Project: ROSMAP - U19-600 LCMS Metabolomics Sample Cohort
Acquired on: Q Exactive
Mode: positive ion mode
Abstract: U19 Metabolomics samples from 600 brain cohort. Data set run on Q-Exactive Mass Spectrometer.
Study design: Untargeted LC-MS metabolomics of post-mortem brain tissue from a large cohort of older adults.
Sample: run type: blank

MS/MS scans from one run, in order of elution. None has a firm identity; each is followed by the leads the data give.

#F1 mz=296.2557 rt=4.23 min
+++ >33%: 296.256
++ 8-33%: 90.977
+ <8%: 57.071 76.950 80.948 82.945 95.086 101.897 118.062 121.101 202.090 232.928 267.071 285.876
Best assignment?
Ion formula probably C16H35NNaO2+. This ion alone may not settle the call.

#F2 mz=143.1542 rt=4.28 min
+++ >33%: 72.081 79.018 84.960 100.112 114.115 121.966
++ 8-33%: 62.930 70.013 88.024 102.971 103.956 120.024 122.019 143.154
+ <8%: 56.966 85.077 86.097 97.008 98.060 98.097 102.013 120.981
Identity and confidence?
Ion C8H19N2+, likely [M+H]+ of C8H18N2; structure open. Much of the strong signal is not assigned to this ion.

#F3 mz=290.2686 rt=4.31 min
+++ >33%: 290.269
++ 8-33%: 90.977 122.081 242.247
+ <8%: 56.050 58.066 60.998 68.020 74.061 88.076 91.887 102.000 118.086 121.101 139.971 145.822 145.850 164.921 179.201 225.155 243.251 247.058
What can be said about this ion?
Composition C16H36NO3+; not identified further. A better scan would help confirm this.

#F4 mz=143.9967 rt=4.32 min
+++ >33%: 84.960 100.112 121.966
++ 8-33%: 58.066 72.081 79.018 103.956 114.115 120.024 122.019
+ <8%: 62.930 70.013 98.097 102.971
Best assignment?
No confident formula. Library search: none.

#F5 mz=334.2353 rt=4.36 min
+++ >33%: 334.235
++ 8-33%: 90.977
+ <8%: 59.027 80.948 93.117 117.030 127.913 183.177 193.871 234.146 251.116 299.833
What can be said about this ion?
Ion formula probably C18H33NNaO3+. A better scan would help confirm this.

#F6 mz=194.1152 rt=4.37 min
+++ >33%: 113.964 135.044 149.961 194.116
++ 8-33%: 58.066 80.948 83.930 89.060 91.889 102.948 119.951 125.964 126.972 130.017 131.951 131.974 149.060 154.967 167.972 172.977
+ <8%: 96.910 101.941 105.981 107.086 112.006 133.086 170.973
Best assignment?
Reads as inorganic or metal-containing ion. A better scan would help confirm this. Confidence 0.78.

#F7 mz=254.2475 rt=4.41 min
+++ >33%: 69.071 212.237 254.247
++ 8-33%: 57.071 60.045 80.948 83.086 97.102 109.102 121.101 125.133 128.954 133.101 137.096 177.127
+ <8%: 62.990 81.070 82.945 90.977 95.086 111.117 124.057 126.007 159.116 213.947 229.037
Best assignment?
Ion C16H32NO+, likely [M+H]+ of C16H31NO; structure open. Confidence 0.85.
Annotated peaks: 57.071 C4H9+; 60.045 C2H6NO+; 69.071 C5H9+; 81.070 C6H9+; 83.086 C6H11+; 95.086 C7H11+; 97.102 C7H13+; 109.102 C8H13+; 111.117 C8H15+; 121.101 C9H13+; 125.133 C9H17+; 133.101 C10H13+; 137.096 C9H13O+; 254.247 C16H32NO+ (precursor)
Chance of each structure for C16H31NO [M+H]+: N-[(E)-tetradec-2-enyl]acetamide, CCCCCCCCCCCC=CCNC(C)=O: 22%; none of these: 78%

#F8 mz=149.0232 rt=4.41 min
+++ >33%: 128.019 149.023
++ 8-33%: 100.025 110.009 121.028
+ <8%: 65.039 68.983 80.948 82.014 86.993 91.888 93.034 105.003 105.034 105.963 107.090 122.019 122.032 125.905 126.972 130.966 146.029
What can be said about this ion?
Composition C8H5O3+; not identified further.
